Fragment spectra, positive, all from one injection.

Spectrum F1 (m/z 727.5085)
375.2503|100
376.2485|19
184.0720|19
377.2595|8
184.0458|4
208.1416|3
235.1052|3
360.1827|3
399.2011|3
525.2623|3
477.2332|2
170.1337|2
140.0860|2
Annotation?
Tentative composition C42H72NaO8+. Estimated probability 0.86. It comes off at 7.3 min.
Peak formulas, by exact mass: 184.0720: C9H12O4+•; 375.2503: C23H35O4+

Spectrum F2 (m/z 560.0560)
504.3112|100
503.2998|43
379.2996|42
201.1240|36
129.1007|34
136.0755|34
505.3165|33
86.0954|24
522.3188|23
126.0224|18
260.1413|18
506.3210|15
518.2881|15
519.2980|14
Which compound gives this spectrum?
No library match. No formula scored well. By mass alone: 136.0755 C8H10NO+, 86.0954 C5H12N+. It comes off at 5.2 min.

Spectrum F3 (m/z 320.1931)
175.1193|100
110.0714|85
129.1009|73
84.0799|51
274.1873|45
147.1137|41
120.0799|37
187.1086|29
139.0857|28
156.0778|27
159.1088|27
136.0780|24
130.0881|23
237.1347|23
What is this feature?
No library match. No formula scored well. Neutral losses: CH2O2 to 274.1873. By mass alone: 139.0857 C7H11N2O+, 120.0799 C8H10N+, 84.0799 C5H10N+. It comes off at 3.7 min.

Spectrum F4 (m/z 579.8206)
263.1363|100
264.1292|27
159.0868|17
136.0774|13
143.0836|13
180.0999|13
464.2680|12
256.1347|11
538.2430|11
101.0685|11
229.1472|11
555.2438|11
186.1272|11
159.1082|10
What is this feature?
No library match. No formula scored well. It comes off at 4.7 min.

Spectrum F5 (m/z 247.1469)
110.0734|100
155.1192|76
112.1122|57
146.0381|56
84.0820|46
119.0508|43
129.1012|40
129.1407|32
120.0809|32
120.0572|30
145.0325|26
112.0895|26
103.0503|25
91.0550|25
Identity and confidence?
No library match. No formula scored well. It comes off at 4.0 min.

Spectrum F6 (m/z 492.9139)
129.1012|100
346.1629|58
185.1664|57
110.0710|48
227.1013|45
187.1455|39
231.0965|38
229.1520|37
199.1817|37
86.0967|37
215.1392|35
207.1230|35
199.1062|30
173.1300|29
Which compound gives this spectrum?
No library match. No formula scored well. It comes off at 3.9 min.

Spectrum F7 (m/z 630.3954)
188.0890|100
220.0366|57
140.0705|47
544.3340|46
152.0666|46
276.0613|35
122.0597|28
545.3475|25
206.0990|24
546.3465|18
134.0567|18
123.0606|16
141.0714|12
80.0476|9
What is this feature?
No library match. No formula scored well. By mass alone: 140.0705 C7H10NO2+, 122.0597 C7H8NO+. It comes off at 7.1 min.

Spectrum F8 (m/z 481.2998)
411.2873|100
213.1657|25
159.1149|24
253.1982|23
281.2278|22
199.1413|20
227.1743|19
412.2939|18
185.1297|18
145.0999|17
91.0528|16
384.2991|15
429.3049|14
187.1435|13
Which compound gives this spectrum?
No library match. No formula scored well. By mass alone: 145.0999 C11H13+. It comes off at 5.7 min.

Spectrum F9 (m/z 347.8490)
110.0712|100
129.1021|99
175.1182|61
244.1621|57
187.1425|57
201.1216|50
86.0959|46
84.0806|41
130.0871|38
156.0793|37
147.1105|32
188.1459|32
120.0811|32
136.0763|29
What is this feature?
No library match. No formula scored well. By mass alone: 129.1021 C6H13N2O+, 86.0959 C5H12N+, 84.0806 C5H10N+. It comes off at 3.8 min.

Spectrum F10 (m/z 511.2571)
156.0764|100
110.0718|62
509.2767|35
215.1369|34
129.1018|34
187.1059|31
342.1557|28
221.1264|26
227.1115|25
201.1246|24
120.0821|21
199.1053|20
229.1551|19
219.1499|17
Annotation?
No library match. No formula scored well. By mass alone: 129.1018 C6H13N2O+. It comes off at 3.8 min.

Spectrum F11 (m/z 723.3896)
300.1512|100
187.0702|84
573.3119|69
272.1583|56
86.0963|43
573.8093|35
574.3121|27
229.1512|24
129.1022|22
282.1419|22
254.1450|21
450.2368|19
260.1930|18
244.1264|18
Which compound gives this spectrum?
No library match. No formula scored well. By mass alone: 129.1022 C6H13N2O+, 86.0963 C5H12N+. It comes off at 4.8 min.

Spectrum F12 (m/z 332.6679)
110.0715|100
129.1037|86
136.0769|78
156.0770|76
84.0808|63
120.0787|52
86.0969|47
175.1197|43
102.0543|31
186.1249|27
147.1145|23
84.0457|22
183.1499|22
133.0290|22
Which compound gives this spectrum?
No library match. No formula scored well. By mass alone: 102.0543 C4H8NO2+, 84.0808 C5H10N+. It comes off at 3.8 min.

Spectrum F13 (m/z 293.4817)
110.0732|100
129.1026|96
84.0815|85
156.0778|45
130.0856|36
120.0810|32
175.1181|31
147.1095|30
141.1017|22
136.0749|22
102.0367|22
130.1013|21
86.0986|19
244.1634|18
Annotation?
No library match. No formula scored well. It comes off at 3.6 min.

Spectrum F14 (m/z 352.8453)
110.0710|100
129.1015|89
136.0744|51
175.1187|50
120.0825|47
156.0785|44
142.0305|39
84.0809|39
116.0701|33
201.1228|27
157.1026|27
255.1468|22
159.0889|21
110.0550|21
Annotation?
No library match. No formula scored well. By mass alone: 129.1015 C6H13N2O+, 116.0701 C5H10NO2+, 84.0809 C5H10N+. It comes off at 3.7 min.

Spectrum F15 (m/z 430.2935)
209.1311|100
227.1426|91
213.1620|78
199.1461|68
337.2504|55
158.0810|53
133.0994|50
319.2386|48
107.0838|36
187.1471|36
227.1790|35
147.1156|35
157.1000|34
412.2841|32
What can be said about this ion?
Tentatively glycocholic acid, CC(CCC(=O)NCC(=O)O)C1CCC2C3C(O)CC4CC(O)CCC4(C)C3CC(O)C12C (C26H43NO6, [M+H-2H2O]+). Class: Steroids and steroid derivatives. Estimated probability 0.66. It comes off at 5.0 min.
Peak formulas, by exact mass: 147.1156: C11H15+; 157.1000: C12H13+; 158.0810: C7H12NO3+; 187.1471: C14H19+; 199.1461: C15H19+; 209.1311: C16H17+; 213.1620: C16H21+; 227.1426: C16H19O+; 227.1790: C17H23+; 337.2504: C24H33O+ (loss of C2H7NO3); 412.2841: C26H38NO3+ (loss of H2O)
Ranked candidates for C26H43NO6 [M+H-2H2O]+: glycocholic acid, CC(CCC(=O)NCC(=O)O)C1CCC2C3C(O)CC4CC(O)CCC4(C)C3CC(O)C12C, p=66%; CC(CCC(=O)NCC(=O)O)C1CCC2C3(O)CCC4CC(O)CCC4(C)C3CC(O)C12C, p=7%; none of these, p=27%

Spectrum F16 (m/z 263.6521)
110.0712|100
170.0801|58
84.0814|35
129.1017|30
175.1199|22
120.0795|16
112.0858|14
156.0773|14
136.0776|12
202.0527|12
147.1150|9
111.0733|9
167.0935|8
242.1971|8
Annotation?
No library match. No formula scored well. It comes off at 3.8 min.

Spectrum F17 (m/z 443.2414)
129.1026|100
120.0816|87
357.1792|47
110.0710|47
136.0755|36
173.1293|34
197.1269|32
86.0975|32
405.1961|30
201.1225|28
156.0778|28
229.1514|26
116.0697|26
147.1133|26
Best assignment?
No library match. No formula scored well. By mass alone: 136.0755 C8H10NO+, 116.0697 C5H10NO2+. It comes off at 3.9 min.

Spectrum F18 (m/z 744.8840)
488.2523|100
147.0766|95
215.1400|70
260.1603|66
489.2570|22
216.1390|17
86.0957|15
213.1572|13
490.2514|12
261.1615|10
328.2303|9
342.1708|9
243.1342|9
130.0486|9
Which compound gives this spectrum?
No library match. No formula scored well. By mass alone: 130.0486 C5H8NO3+, 86.0957 C5H12N+. It comes off at 4.8 min.

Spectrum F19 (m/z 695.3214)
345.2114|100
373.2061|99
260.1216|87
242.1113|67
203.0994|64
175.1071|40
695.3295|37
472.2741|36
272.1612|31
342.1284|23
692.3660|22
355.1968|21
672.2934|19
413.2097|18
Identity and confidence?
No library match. No formula scored well. It comes off at 3.6 min.

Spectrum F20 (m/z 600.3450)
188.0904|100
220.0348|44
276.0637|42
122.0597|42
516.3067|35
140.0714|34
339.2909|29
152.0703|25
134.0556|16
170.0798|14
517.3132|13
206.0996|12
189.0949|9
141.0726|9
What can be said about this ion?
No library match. No formula scored well. By mass alone: 152.0703 C8H10NO2+, 122.0597 C7H8NO+. It comes off at 6.5 min.

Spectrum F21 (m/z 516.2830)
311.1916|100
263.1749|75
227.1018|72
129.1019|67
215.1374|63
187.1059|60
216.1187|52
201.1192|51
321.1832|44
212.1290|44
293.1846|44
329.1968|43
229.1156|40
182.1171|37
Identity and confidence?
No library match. No formula scored well. By mass alone: 129.1019 C6H13N2O+. It comes off at 3.7 min.

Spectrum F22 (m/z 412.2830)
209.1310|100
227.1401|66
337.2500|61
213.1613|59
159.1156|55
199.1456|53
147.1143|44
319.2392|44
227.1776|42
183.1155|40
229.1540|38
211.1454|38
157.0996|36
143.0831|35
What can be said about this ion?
Composition C26H38NO3+; not identified further. May be an in-source fragment. It comes off at 5.0 min.

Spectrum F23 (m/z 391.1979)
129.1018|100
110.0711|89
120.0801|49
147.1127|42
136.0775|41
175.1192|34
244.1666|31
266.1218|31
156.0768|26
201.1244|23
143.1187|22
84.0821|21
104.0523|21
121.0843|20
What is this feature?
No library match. No formula scored well. By mass alone: 129.1018 C6H13N2O+, 120.0801 C8H10N+. It comes off at 3.9 min.

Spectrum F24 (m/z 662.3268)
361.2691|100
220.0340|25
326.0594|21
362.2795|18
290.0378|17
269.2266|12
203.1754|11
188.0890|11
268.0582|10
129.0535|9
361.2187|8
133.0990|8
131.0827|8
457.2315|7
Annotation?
Likely formula C29H54NO12P ([M+Na]+, ion C29H54NNaO12P+). Another ion of the same compound would help confirm this. Estimated probability 0.75. It comes off at 6.1 min.
Peak formulas, by exact mass: 129.0535: C6H9O3+; 188.0890: C6H15NNaO4+; 220.0340: C5H12NNaO5P+; 268.0582: C15H10NO4+; 290.0378: C8H14NNaO7P+; 361.2691: C21H38NaO3+

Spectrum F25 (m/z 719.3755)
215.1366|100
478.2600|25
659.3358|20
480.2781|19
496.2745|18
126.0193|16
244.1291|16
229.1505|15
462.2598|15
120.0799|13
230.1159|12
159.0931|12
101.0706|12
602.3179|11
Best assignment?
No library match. No formula scored well. By mass alone: 120.0799 C8H10N+, 101.0706 C4H9N2O+. It comes off at 4.3 min.

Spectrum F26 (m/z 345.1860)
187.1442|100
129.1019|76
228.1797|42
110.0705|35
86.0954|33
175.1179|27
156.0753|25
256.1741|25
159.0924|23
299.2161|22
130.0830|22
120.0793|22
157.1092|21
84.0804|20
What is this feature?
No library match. No formula scored well. By mass alone: 156.0753 C6H10N3O2+, 129.1019 C6H13N2O+, 110.0705 C5H8N3+, 86.0954 C5H12N+, 84.0804 C5H10N+. It comes off at 3.8 min.

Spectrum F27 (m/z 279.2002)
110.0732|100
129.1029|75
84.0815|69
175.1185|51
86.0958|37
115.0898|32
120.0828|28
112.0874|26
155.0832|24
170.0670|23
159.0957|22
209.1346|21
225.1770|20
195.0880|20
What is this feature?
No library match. No formula scored well. By mass alone: 86.0958 C5H12N+. It comes off at 4.0 min.

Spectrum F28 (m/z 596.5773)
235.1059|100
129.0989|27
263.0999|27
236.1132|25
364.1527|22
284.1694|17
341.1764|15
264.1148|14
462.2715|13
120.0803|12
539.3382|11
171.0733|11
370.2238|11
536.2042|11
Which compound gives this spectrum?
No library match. No formula scored well. By mass alone: 120.0803 C8H10N+. It comes off at 5.1 min.

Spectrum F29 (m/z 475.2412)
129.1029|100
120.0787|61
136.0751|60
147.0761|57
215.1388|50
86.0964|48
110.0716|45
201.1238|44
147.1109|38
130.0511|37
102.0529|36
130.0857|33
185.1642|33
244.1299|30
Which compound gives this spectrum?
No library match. No formula scored well. By mass alone: 147.0761 C5H11N2O3+, 136.0751 C8H10NO+, 130.0857 C6H12NO2+, 86.0964 C5H12N+. It comes off at 3.8 min.

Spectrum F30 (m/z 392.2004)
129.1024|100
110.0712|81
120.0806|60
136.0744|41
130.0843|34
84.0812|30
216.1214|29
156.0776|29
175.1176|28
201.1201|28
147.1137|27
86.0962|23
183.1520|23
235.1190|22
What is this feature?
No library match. No formula scored well. By mass alone: 120.0806 C8H10N+, 86.0962 C5H12N+. It comes off at 3.8 min.

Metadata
Organism: Mus musculus
Acquired on: maXis
This injection: method: C18 reverse phase, ESI positive, maXis Impact HD; treatment: gavage of Glycocholic acid; extract: methanol-water (7:3); background: antibiotic treated (ampicillin, vancomycin, neomycin, metronidazole); material: duodenum; health: healthy
Title: Antibiotic Mice All Tissue
